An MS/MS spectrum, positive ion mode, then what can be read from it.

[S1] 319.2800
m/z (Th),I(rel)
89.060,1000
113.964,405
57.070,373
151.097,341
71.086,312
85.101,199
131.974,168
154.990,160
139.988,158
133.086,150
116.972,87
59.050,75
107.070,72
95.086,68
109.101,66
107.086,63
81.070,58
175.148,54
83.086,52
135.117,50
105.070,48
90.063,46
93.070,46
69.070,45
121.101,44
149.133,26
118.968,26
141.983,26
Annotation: Fragments with one fitting formula: 109.101 C8H13+, 107.086 C8H11+, 107.070 C4H11O3+, 95.086 C7H11+, 89.060 C4H9O2+, 85.101 C6H13+, 83.086 C6H11+, 81.070 C6H9+, 71.086 C5H11+, 59.050 C3H7O+, 57.070 C4H9+. Formula: undetermined. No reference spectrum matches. RT = 330 s

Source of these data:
Source: Mus musculus
Instrument: Q Exactive
Study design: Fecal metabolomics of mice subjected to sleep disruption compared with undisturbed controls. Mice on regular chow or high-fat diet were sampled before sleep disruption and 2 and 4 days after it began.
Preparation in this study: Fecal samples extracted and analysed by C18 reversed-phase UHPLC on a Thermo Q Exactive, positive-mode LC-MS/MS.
Sample metadata: material: feces; method: C18 RP UHPLC, Q Exactive, positive mode; medium: regular chow diet; time: day 2 of sleep disruption; treatment: sleep disruption; latitude and longitude as deposited: 42.06 N, 87.67 W; strain: C57BL/6N
Dataset: ONR MouseStudy
Keywords: Sleep Disruption
Repository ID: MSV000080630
